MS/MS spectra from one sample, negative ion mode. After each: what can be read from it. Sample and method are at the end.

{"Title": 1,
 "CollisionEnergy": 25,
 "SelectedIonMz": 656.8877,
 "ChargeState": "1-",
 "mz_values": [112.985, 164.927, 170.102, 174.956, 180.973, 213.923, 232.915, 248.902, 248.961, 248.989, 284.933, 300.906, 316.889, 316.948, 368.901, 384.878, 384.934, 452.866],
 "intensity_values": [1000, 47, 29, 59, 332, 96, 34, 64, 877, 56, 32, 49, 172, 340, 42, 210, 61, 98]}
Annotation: Reads as inorganic or metal-containing ion. Elutes at 21.5 min.

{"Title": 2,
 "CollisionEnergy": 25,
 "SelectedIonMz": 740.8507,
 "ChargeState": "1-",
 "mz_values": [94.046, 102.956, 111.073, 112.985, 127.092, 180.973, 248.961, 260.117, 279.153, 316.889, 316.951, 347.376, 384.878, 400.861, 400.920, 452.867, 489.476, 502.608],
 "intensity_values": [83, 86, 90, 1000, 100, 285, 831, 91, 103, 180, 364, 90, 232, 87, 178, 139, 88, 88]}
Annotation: Probably not a sample metabolite as such: salt cluster ion, C11H11O22Na9K-. A better scan would help confirm this. Elutes at 21.5 min.

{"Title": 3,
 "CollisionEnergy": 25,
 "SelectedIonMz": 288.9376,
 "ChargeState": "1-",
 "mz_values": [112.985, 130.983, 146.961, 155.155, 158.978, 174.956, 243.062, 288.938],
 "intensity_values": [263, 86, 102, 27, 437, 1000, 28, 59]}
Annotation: Reads as inorganic or metal-containing ion. Elutes at 21.5 min.

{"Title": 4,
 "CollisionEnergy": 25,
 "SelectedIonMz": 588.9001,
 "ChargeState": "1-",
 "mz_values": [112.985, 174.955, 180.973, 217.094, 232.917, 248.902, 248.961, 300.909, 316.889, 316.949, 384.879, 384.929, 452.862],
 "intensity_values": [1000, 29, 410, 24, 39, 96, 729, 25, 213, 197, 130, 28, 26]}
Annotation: Reads as inorganic or metal-containing ion. Elutes at 21.5 min.

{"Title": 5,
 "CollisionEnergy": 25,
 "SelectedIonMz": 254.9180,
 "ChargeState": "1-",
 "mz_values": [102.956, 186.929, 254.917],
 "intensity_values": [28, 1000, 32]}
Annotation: Reads as inorganic or metal-containing ion. Elutes at 21.5 min.

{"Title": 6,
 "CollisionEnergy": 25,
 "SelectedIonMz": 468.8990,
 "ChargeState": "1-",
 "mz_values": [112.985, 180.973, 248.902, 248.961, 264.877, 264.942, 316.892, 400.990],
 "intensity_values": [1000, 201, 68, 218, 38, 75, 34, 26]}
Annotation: Probably not a sample metabolite as such: salt cluster ion, C7H3O10F6Na3K-. Elutes at 21.5 min.

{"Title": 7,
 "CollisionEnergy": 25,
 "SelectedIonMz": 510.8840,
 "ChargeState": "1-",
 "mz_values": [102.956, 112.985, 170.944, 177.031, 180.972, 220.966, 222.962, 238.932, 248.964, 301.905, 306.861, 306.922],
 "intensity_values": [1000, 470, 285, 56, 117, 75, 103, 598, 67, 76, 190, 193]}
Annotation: Reads as inorganic or metal-containing ion. Elutes at 21.5 min.

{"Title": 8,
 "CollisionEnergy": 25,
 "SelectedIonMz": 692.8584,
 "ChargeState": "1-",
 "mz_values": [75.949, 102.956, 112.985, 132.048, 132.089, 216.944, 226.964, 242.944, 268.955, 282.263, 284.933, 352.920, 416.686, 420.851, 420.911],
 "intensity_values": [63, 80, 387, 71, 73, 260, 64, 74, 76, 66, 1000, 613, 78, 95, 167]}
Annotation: Reads as inorganic or metal-containing ion. Elutes at 21.5 min.

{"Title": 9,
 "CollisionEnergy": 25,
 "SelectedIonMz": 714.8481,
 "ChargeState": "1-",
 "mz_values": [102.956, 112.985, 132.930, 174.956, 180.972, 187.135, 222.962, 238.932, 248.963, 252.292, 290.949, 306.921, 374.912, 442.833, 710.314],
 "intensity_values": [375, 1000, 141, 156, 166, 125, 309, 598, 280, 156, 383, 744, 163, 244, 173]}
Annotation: Probably not a sample metabolite as such: salt cluster ion, C10H10O20ClNa10-. A better scan would help confirm this. Elutes at 21.5 min.

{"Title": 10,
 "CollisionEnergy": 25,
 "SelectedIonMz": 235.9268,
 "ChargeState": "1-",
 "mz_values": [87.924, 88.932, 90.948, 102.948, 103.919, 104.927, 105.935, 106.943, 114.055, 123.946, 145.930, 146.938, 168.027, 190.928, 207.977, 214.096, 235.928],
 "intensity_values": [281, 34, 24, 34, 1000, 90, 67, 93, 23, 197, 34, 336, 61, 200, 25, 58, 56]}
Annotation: Reads as inorganic or metal-containing ion. Elutes at 21.5 min.

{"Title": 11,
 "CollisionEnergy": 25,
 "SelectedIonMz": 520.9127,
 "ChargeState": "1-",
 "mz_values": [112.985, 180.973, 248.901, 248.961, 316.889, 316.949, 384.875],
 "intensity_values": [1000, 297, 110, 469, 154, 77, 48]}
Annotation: Reads as inorganic or metal-containing ion. Elutes at 21.5 min.

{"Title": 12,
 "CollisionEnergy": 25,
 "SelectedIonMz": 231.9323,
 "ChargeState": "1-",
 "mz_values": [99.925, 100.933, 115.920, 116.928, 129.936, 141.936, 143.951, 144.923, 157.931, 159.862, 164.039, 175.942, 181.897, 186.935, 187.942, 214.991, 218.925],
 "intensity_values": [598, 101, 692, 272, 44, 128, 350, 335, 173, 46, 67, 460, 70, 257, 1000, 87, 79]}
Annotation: Reads as inorganic or metal-containing ion. Elutes at 21.5 min.

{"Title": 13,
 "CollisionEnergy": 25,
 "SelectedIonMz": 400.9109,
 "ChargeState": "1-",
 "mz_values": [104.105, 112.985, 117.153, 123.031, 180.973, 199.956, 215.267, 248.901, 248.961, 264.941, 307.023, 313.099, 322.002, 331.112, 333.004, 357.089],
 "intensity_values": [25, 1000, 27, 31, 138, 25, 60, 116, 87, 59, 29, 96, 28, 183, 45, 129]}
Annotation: Reads as inorganic or metal-containing ion. Elutes at 21.5 min.

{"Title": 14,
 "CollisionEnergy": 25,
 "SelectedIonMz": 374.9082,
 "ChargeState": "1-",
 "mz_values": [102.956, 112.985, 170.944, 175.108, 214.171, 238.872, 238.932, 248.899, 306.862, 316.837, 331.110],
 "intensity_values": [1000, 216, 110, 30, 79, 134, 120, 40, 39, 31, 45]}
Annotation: Probably not a sample metabolite as such: salt cluster ion, C5H5O10ClNa5-. Elutes at 21.5 min.

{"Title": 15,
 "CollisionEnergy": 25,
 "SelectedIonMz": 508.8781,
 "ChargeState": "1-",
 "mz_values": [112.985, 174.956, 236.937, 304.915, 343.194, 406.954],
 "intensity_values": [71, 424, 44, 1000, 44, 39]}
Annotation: Reads as inorganic or metal-containing ion. Elutes at 21.5 min.

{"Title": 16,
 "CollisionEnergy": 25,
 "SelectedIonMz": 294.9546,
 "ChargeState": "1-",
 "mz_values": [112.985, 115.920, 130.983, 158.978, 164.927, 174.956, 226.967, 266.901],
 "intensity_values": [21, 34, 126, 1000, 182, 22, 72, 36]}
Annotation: Reads as inorganic or metal-containing ion. Elutes at 21.5 min.

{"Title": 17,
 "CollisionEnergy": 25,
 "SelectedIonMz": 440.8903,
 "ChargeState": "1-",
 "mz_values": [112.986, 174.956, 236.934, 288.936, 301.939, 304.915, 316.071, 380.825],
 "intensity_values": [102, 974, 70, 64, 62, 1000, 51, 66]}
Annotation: Reads as inorganic or metal-containing ion. Elutes at 21.5 min.

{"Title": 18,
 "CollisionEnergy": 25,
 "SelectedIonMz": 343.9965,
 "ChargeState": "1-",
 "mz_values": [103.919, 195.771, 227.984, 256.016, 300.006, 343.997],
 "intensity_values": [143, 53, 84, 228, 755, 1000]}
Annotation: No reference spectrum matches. No formula scored well. Neutral losses: CO2 to 300.006. Elutes at 21.5 min.

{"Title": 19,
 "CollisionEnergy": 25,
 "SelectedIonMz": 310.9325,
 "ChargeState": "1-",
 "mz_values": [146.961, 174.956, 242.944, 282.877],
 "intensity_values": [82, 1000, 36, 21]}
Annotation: Reads as inorganic or metal-containing ion. Elutes at 21.6 min.

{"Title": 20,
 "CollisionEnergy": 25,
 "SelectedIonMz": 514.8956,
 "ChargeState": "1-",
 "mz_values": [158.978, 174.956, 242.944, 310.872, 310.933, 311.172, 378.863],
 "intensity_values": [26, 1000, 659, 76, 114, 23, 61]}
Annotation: Reads as inorganic or metal-containing ion. Elutes at 21.6 min.

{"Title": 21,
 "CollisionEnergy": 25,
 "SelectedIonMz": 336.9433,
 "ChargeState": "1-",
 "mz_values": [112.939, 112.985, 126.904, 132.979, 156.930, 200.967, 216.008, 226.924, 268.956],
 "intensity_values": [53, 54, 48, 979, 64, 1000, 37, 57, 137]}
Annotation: Reads as inorganic or metal-containing ion. Elutes at 21.6 min.

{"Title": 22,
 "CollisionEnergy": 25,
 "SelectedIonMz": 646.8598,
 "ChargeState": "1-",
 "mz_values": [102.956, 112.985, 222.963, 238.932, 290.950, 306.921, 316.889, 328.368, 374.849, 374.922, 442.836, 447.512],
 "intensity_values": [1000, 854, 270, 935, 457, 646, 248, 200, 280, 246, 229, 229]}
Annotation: Reads as inorganic or metal-containing ion. Elutes at 21.6 min.

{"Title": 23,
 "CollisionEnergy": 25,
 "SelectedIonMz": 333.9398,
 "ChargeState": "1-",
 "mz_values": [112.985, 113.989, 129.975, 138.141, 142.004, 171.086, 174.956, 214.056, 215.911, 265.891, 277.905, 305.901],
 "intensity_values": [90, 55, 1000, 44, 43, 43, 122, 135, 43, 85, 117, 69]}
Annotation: Reads as inorganic or metal-containing ion. Elutes at 21.6 min.

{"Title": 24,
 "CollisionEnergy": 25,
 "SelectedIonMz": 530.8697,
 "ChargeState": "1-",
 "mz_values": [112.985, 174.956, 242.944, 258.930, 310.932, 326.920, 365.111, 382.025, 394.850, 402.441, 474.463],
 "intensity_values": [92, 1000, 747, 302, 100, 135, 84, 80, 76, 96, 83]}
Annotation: Reads as inorganic or metal-containing ion. Elutes at 21.6 min.

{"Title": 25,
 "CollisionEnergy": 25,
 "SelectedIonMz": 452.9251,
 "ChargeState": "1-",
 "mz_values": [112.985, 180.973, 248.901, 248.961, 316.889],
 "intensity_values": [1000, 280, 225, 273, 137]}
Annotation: Reads as inorganic or metal-containing ion. Elutes at 21.6 min.

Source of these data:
Source: Homo sapiens
MS platform: ABI Sciex 6600 TripleTOF
Study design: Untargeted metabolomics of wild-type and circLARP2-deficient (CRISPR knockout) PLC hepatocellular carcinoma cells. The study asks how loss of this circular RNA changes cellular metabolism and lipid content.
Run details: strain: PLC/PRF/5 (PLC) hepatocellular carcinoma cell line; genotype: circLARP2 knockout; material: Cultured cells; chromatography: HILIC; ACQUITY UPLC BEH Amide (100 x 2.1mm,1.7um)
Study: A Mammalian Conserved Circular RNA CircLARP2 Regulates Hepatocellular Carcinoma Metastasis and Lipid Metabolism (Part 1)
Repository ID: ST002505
